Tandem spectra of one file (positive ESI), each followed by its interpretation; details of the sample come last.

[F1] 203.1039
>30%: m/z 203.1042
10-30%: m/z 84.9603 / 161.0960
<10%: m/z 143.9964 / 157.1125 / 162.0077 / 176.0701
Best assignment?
Ion formula probably C11H16NaO2+. This ion alone may not settle the call. Retention 457 s.

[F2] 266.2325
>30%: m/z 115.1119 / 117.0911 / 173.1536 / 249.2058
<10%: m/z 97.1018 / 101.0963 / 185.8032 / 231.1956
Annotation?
[M+NH4]+ of C13H28O4, probably Tri(propylene glycol) butyl ether, CCCCOCC(C)OCC(C)OCC(C)O. (p = 0.71). Retention 479 s.
Possible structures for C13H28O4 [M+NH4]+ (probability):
- Tri(propylene glycol) butyl ether, CCCCOCC(C)OCC(C)OCC(C)O (0.71)
- 3-[3-(3-butoxypropoxy)propoxy]propan-1-ol, CCCCOCCCOCCCOCCCO (0.08)
- not listed (0.21)
Annotated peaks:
- m/z 97.1018 C7H13+
- m/z 115.1119 C7H15O+ (*C(C)COCCCC)
- m/z 117.0911 C6H13O2+ (*CC(C)OCC(C)O)
- m/z 173.1536 C10H21O2+ (*C(C)COC(C)COCCCC)
- m/z 249.2058 C13H29O4+

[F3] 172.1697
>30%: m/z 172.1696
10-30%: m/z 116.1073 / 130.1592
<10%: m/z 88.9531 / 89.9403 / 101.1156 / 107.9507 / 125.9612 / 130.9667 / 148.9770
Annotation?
Tentatively N,N-Dibutylacetamide, CCCCN(CCCC)C(C)=O (C10H21NO, [M+H]+). (p = 0.65). Retention 500 s.
Possible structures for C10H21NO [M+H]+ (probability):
- N,N-Dibutylacetamide, CCCCN(CCCC)C(C)=O (0.65)
- not listed (0.35)
Annotated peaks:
- m/z 116.1073 C6H14NO+
- m/z 130.1592 C8H20N+
- m/z 172.1696 C10H22NO+ precursor

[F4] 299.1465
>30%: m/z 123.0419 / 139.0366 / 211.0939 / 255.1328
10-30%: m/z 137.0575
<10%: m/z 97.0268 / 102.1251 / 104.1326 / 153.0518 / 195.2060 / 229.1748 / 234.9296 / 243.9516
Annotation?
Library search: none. Ranked ion formulas (unconfirmed): C13H24NaO6+ (57% of fragment height). Retention 503 s.

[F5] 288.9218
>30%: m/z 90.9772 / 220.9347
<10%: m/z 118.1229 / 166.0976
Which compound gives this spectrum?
Reads as inorganic or metal-containing ion. (p = 0.80). Retention 533 s.

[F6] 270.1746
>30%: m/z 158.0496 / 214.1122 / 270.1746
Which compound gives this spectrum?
C12H24N5S+; most likely C12H23N5S as [M+H]+. No structure assigned. (p = 0.71). Retention 561 s.
Possible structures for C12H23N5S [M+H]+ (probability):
- CSc1nc(NC(C)(C)C)nc(NC(C)(C)C)n1 (0.39)
- CSc1nc(NCC(C)C)nc(NCC(C)C)n1 (0.10)
- not listed (0.51)
Annotated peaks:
- m/z 214.1122 C8H16N5S+
- m/z 270.1746 C12H24N5S+ precursor

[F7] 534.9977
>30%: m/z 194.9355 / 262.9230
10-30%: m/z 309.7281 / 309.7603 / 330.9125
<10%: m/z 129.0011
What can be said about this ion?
Reads as inorganic or metal-containing ion. (p = 0.80). Retention 590 s.

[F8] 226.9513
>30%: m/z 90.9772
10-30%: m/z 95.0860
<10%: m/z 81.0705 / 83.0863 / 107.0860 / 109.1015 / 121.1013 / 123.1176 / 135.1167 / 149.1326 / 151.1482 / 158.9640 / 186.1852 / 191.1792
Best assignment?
Likely salt cluster ion: C3H3O6Na4+. (p = 0.94). Retention 596 s.

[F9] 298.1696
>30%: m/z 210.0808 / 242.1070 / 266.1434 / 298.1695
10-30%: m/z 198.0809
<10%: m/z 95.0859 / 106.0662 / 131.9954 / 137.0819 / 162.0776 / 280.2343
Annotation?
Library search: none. Formula: undetermined. Losses from the precursor: CH4O to 266.1434, C4H8 to 242.1070. Retention 604 s.

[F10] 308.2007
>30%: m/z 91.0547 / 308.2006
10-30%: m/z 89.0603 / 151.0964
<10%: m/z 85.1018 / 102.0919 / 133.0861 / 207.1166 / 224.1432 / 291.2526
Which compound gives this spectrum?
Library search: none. Ranked ion formulas (unconfirmed): C21H26NO+ (56% of fragment height). If right, neutral C21H25NO, [M+H]+. If C21H26NO+: assigned ions: 224.1432 C16H18N+, 91.0547 C7H7+, 85.1018 C6H13+. Retention 619 s.

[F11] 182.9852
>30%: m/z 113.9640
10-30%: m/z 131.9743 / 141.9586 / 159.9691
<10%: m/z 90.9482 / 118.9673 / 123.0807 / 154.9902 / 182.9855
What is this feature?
Reads as inorganic or metal-containing ion. (p = 0.80). Retention 625 s.

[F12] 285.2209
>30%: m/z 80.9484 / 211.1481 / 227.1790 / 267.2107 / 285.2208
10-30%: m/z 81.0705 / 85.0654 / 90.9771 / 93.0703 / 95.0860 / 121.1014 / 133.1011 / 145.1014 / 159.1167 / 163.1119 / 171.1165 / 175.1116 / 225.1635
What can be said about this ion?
The ion is C20H29O+. (p = 1.00). Retention 633 s.
Annotated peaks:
- m/z 81.0705 C6H9+
- m/z 85.0654 C5H9O+
- m/z 93.0703 C7H9+
- m/z 95.0860 C7H11+
- m/z 121.1014 C9H13+
- m/z 133.1011 C10H13+
- m/z 145.1014 C11H13+
- m/z 159.1167 C12H15+
- m/z 163.1119 C11H15O+
- m/z 171.1165 C13H15+
- m/z 175.1116 C12H15O+
- m/z 211.1481 C16H19+
- m/z 225.1635 C17H21+
- m/z 267.2107 C20H27+
- m/z 285.2208 C20H29O+ precursor

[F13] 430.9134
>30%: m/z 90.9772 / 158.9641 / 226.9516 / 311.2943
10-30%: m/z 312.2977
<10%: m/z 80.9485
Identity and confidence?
Likely salt cluster ion: C6H6O12Na7+. (p = 0.84). Retention 634 s.

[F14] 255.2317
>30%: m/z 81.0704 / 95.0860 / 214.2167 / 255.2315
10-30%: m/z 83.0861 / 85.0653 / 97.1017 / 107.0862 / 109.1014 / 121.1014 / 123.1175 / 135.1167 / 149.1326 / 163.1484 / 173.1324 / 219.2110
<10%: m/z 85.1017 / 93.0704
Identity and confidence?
The ion is C16H31O2+. (p = 1.00). Retention 636 s.
Annotated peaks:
- m/z 81.0704 C6H9+
- m/z 83.0861 C6H11+
- m/z 85.0653 C5H9O+
- m/z 85.1017 C6H13+
- m/z 93.0704 C7H9+
- m/z 95.0860 C7H11+
- m/z 97.1017 C7H13+
- m/z 107.0862 C8H11+
- m/z 109.1014 C8H13+
- m/z 121.1014 C9H13+
- m/z 123.1175 C9H15+
- m/z 135.1167 C10H15+
- m/z 219.2110 C16H27+
- m/z 255.2315 C16H31O2+ precursor

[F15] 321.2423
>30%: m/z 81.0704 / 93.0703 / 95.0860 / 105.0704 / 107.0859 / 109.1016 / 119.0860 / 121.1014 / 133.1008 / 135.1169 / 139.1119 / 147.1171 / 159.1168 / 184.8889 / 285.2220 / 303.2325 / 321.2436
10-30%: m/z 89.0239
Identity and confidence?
The ion is C20H33O3+. (p = 1.00). Retention 648 s.
Annotated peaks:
- m/z 81.0704 C6H9+
- m/z 89.0239 C3H5O3+
- m/z 93.0703 C7H9+
- m/z 95.0860 C7H11+
- m/z 105.0704 C8H9+
- m/z 107.0859 C8H11+
- m/z 109.1016 C8H13+
- m/z 119.0860 C9H11+
- m/z 121.1014 C9H13+
- m/z 133.1008 C10H13+
- m/z 135.1169 C10H15+
- m/z 139.1119 C9H15O+
- m/z 147.1171 C11H15+
- m/z 159.1168 C12H15+
- m/z 285.2220 C20H29O+
- m/z 303.2325 C20H31O2+
- m/z 321.2436 C20H33O3+ precursor

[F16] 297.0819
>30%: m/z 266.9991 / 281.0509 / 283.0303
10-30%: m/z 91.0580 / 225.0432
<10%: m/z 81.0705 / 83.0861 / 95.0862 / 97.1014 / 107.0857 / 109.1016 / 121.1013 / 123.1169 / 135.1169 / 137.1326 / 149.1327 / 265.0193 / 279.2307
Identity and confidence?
Likely iron adduct ion: FeC10H25O4S+. (p = 0.68). Retention 652 s.

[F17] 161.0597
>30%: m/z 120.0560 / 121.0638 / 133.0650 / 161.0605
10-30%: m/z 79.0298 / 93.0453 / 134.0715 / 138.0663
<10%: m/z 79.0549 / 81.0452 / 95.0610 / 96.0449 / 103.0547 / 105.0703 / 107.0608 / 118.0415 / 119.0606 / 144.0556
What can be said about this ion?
The ion is C10H9O2+. Retention 664 s.

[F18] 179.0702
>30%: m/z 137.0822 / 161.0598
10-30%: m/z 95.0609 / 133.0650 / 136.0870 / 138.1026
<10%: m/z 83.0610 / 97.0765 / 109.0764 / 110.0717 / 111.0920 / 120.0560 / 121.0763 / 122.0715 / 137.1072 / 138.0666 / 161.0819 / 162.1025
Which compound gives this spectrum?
C10H11O3+; most likely C10H10O3 as [M+H]+. No structure assigned. (p = 0.80). Retention 664 s.
Annotated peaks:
- m/z 133.0650 C9H9O+
- m/z 161.0598 C10H9O2+

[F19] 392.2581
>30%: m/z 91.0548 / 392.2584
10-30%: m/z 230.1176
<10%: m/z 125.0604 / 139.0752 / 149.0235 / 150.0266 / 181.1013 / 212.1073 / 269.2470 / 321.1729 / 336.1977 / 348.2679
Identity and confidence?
Ion formula probably C26H34NO2+. (p = 0.86). Retention 672 s.
Annotated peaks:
- m/z 91.0548 C7H7+
- m/z 139.0752 C8H11O2+
- m/z 181.1013 C14H13+
- m/z 212.1073 C14H14NO+
- m/z 230.1176 C14H16NO2+
- m/z 321.1729 C21H23NO2+•
- m/z 336.1977 C22H26NO2+
- m/z 392.2584 C26H34NO2+ precursor

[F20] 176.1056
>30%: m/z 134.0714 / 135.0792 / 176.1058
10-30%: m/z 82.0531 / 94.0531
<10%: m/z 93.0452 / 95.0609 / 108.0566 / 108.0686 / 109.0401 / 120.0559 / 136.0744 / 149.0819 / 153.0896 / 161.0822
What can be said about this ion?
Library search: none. Formula: undetermined. Fragments with one fitting formula: 134.0714 C7H8N3+. Retention 674 s.

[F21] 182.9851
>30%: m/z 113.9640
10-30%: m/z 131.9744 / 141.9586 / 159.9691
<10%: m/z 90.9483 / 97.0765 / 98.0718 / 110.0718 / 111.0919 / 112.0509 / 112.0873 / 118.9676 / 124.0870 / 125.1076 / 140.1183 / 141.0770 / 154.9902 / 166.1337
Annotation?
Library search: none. Formula: undetermined. Retention 712 s.

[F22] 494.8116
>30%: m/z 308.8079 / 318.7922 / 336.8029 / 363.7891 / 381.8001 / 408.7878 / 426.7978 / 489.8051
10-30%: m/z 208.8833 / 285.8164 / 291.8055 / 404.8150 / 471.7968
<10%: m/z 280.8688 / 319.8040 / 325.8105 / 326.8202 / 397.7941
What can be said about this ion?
Reads as inorganic or metal-containing ion. (p = 0.80). Retention 736 s.

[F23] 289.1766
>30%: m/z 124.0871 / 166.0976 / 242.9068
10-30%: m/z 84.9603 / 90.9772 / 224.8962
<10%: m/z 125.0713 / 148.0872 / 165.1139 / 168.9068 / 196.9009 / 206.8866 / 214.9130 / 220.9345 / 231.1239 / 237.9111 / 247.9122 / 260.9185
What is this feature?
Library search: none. Formula: undetermined. Fragments with one fitting formula: 166.0976 C8H12N3O+, 165.1139 C8H13N4+, 125.0713 C6H9N2O+, 124.0871 C6H10N3+. Retention 785 s.

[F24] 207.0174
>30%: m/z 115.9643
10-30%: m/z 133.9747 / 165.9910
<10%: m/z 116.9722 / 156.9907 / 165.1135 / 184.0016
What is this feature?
Reads as inorganic or metal-containing ion. (p = 0.80). Retention 785 s.

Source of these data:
Mass spectrometer: Q Exactive
Study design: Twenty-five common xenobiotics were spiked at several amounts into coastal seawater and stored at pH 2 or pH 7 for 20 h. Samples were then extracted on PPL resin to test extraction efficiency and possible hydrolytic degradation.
Run type: standard
Material: 25 xenobiotic standards
Project: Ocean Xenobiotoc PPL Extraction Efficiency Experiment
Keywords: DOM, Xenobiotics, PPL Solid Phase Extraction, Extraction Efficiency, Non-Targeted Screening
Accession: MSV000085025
